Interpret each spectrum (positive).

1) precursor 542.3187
542.3209	100	C26H50NNaO7P+ precursor
483.2484	24	C23H41NaO7P+ (loss of C3H9N)
525.1808	15
146.9809	9	C2H5NaO4P+
540.3071	9
337.2747	8	C21H37O3+
481.2325	6
184.0728	2
327.2018	2
337.0225	1
Annotation: Best ion formula, uncertain: C26H50NNaO7P+. This scan alone may not settle the call. Elutes at 1.1 min.

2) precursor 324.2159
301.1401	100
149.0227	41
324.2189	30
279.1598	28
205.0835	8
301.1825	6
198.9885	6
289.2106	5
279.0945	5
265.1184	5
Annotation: Best ion formula, uncertain: C18H30NO4+. Much of the strong signal is not assigned to this ion. Elutes at 1.2 min.

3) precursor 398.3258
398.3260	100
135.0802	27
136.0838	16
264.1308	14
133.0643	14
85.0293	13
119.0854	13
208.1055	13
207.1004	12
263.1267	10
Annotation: Best ion formula, uncertain: C23H44NO4+. Elutes at 1.2 min.

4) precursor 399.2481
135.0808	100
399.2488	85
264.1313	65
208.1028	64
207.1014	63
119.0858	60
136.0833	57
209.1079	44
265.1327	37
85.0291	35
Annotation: Best ion formula, uncertain: C18H40O7P+. This scan alone may not settle the call. Elutes at 1.2 min.

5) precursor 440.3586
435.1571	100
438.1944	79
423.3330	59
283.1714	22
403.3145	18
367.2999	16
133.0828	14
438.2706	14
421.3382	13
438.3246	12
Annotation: Neutral losses: NH3 to 423.3330. Formula: undetermined. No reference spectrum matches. Elutes at 1.2 min.

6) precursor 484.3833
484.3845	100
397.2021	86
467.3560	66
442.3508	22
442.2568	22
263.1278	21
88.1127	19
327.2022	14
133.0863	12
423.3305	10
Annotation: Best ion formula, uncertain: C24H54NO8+. Elutes at 1.2 min.

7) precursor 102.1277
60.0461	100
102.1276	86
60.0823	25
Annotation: Best ion formula, uncertain: C6H16N+. Elutes at 1.2 min.

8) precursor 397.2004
397.2012	100	C24H29O5+ precursor
135.0804	42	C9H11O+
207.1016	34	C12H15O3+ (loss of C12H14O2)
263.1281	32	C15H19O4+ (loss of C9H10O)
119.0854	23	C9H11+
133.0647	18	C9H9O+
107.0859	11	C8H11+
199.1109	7	C14H15O+ (loss of C10H14O4)
149.0954	6	C10H13O+
101.0225	6	C4H5O3+
Annotation: Best ion formula, uncertain: C24H29O5+. Elutes at 1.2 min.
Possible structures for C24H30O6 [M+H-H2O]+ (probability): Dimethyldibenzylidene sorbitol, Cc1ccc(C2OC3COC(c4ccc(C)c(C)c4)OC3C(C(O)CO)O2)cc1C: 0.10 | Cc1cc(C)cc(C2OC3COC(c4cc(C)cc(C)c4)OC3C(C(O)CO)O2)c1: 0.03 | other: 0.87

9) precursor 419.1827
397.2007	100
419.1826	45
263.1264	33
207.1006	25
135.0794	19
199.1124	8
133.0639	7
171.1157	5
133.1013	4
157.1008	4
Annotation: Best ion formula, uncertain: C24H28NaO5+. Elutes at 1.2 min.

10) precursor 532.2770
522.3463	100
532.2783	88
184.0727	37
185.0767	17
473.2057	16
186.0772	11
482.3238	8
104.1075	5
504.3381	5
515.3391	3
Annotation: Neutral losses: C3H9N to 473.2057. By mass alone: 104.1075 C5H14NO+. Formula: undetermined. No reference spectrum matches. Elutes at 1.2 min.

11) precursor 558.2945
558.2947	100	C26H50KNO7P+ precursor
184.0733	36
544.3370	23
499.2217	17	C23H41KO7P+ (loss of C3H9N)
526.3294	7
124.9996	3
162.9547	3	C2H5KO4P+
Annotation: Tentatively the lipid LPC 18:2 (C26H50NO7P, [M+K]+). Elutes at 1.2 min.

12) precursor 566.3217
566.3215	100	C28H50NNaO7P+ precursor
507.2472	35	C25H41NaO7P+ (loss of C3H9N)
558.2935	14
499.2195	4
146.9810	3	C2H5NaO4P+
104.1066	3	C5H14NO+
383.2557	2
361.2734	1
Annotation: C28H50NNaO7P+; most likely C28H50NO7P as [M+Na]+. No structure assigned. Likely class: Glycerophospholipids. Elutes at 1.2 min.

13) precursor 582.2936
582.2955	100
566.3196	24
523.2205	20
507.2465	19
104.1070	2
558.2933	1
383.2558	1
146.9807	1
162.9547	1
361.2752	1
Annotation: Best ion formula, uncertain: C28H50KNO7P+. Another ion of the same compound would help confirm this. Elutes at 1.2 min.

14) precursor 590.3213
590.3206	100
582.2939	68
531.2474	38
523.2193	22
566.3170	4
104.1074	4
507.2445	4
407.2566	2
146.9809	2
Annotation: Ion formula C30H50NNaO7P+; adduct and structure open. Elutes at 1.2 min.

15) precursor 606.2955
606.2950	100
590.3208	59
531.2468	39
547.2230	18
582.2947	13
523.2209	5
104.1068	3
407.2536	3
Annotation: Best ion formula, uncertain: C30H50KNO7P+. Another ion of the same compound would help confirm this. Elutes at 1.2 min.

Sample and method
Source: Mus musculus
Preparation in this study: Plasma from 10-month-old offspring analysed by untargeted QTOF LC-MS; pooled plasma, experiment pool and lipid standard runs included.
Run details: treatment: maternal Mediterranean diet plus BPA; time: 10 months; material: plasma
Project: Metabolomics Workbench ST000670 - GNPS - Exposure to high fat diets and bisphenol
